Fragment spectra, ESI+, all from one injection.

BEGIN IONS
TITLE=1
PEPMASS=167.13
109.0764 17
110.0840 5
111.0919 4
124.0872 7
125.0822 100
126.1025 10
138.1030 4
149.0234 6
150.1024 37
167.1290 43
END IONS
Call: Fragments with one fitting formula: 150.1024 C8H12N3+, 126.1025 C6H12N3+, 125.0822 C5H9N4+, 124.0872 C6H10N3+, 109.0764 C6H9N2+. Retention 11.2 min.

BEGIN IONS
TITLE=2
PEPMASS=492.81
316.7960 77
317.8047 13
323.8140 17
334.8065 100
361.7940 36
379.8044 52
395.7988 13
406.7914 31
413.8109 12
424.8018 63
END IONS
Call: Reads as inorganic or metal-containing ion. Retention 11.2 min.

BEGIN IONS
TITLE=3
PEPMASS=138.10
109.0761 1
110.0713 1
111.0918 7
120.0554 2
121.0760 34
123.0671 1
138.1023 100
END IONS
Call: Unknown. Retention 11.2 min.

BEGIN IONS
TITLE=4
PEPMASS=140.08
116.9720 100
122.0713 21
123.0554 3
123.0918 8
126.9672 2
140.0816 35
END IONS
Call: Fragments with one fitting formula: 122.0713 C6H8N3+. Retention 11.3 min.

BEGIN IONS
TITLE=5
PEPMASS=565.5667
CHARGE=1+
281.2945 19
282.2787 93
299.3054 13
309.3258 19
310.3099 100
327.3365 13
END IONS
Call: Unassigned. Retention 11.3 min.

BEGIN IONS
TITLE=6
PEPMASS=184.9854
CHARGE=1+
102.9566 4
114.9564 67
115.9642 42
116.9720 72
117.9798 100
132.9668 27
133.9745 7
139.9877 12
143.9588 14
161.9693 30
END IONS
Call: Reads as inorganic or metal-containing ion. Retention 11.4 min.

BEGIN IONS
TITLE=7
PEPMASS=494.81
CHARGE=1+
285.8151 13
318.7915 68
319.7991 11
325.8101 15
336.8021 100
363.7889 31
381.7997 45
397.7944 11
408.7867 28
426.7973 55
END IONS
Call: Reads as inorganic or metal-containing ion. Retention 11.4 min.

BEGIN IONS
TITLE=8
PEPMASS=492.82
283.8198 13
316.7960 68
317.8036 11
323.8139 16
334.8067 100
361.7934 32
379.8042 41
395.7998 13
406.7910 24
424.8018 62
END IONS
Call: Reads as inorganic or metal-containing ion. Retention 11.4 min.

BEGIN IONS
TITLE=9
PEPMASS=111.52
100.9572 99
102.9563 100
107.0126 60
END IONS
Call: Reads as inorganic or metal-containing ion. A better scan would help confirm this. Retention 11.4 min.

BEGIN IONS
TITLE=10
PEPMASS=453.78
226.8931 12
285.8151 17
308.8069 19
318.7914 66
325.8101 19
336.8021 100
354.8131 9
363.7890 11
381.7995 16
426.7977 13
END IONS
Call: Reads as inorganic or metal-containing ion. Retention 11.4 min.

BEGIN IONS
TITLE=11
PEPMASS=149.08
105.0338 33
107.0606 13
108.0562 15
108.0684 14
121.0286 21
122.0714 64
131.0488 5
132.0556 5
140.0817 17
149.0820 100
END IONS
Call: Unknown. Retention 11.4 min.

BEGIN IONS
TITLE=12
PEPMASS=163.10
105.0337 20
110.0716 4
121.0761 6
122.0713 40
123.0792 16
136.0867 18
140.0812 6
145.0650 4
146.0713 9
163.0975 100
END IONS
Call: Fragments with one fitting formula: 110.0716 C5H8N3+. Retention 11.4 min.

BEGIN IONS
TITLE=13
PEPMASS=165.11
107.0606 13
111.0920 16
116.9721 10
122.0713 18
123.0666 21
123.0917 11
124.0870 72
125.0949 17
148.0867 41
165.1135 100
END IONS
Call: Fragments with one fitting formula: 111.0920 C6H11N2+. Retention 11.4 min.

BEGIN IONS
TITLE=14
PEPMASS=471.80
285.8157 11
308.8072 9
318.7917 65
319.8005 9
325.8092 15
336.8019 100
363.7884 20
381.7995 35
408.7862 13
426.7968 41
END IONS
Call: Reads as inorganic or metal-containing ion. Retention 11.4 min.

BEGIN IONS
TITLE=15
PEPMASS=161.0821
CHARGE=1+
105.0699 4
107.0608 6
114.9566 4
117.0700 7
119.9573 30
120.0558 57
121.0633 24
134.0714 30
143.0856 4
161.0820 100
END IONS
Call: Fragments with one fitting formula: 134.0714 C7H8N3+, 120.0558 C6H6N3+, 117.0700 C9H9+, 107.0608 C6H7N2+, 105.0699 C8H9+. Retention 11.4 min.

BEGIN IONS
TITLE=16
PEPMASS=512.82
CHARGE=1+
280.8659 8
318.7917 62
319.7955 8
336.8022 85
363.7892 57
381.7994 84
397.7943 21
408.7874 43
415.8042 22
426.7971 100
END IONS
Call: Reads as inorganic or metal-containing ion. Retention 11.4 min.

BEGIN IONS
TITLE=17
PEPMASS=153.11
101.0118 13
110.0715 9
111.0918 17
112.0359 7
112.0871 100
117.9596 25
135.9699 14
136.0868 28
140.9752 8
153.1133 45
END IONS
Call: No confident match or formula. Retention 11.5 min.

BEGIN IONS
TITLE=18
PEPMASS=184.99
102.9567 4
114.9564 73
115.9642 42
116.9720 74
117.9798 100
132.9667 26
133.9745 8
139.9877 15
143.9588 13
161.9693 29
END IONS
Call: Reads as inorganic or metal-containing ion. Retention 11.5 min.

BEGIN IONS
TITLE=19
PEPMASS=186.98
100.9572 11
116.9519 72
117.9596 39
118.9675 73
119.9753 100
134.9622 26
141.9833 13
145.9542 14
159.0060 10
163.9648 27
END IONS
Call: Reads as inorganic or metal-containing ion. Retention 11.5 min.

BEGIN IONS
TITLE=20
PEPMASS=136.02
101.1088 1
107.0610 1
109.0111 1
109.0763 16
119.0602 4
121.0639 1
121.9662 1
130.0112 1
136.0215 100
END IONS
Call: No confident match or formula. Retention 11.5 min.

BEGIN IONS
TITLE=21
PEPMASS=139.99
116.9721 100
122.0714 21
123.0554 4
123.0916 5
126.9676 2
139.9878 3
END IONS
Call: Reads as inorganic or metal-containing ion. A better scan would help confirm this. Retention 11.5 min.

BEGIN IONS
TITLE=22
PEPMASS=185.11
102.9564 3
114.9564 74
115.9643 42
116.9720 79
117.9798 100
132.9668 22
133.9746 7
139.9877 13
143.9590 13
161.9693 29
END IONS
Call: Reads as inorganic or metal-containing ion. Retention 11.5 min.

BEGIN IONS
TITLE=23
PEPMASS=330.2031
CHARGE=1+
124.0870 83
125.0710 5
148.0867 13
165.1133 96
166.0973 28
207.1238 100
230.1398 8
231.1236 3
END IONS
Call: Fragments with one fitting formula: 166.0973 C8H12N3O+, 165.1133 C8H13N4+, 125.0710 C6H9N2O+, 124.0870 C6H10N3+. Retention 11.5 min.

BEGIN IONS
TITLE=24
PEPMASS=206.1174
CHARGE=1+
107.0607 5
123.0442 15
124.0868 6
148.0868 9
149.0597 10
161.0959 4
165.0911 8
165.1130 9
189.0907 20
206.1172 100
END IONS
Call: Fragments with one fitting formula: 165.1130 C8H13N4+, 165.0911 C10H13O2+, 148.0868 C8H10N3+, 123.0442 C7H7O2+. Retention 11.5 min.

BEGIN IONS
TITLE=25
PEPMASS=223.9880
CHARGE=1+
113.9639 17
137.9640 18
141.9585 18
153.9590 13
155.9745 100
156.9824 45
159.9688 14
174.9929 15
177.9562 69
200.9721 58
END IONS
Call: Reads as inorganic or metal-containing ion. Retention 11.6 min.

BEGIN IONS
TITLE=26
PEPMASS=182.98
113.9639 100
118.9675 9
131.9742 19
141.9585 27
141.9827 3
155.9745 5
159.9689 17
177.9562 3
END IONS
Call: Reads as inorganic or metal-containing ion. Retention 11.6 min.

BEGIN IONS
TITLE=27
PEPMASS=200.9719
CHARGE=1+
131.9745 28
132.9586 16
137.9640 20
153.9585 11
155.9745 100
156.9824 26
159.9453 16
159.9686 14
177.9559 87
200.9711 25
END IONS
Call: Reads as inorganic or metal-containing ion. Retention 11.6 min.

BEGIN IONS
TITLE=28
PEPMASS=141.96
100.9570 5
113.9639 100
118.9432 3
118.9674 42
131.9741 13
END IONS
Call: Reads as inorganic or metal-containing ion. Retention 11.6 min.

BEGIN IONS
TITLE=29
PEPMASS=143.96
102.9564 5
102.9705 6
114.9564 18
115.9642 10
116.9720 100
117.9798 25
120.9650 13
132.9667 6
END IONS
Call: Reads as inorganic or metal-containing ion. Retention 11.6 min.

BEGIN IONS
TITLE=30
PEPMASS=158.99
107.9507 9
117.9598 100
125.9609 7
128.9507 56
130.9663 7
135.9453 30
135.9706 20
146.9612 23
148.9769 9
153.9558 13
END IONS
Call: Reads as inorganic or metal-containing ion. Retention 11.6 min.

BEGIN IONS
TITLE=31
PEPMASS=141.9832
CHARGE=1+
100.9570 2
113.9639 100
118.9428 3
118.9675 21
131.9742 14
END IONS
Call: Reads as inorganic or metal-containing ion. Retention 11.6 min.

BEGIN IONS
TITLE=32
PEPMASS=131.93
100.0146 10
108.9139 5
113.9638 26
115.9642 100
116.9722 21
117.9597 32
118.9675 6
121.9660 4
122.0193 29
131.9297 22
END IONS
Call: Reads as inorganic or metal-containing ion. Retention 11.6 min.

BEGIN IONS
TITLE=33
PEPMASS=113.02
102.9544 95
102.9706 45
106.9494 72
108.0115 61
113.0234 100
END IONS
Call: Reads as inorganic or metal-containing ion. Retention 11.6 min.

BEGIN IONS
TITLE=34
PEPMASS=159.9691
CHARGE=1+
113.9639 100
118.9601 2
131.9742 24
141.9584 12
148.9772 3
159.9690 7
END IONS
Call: Reads as inorganic or metal-containing ion. Retention 11.6 min.

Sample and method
The study covers: Homo sapiens, Felis catus
Acquired on: qExactive
Extract: 70% methanol swab extract
Method: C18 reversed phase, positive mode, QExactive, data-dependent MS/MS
Study: Fermentation Festival Samples GNPS
Accession: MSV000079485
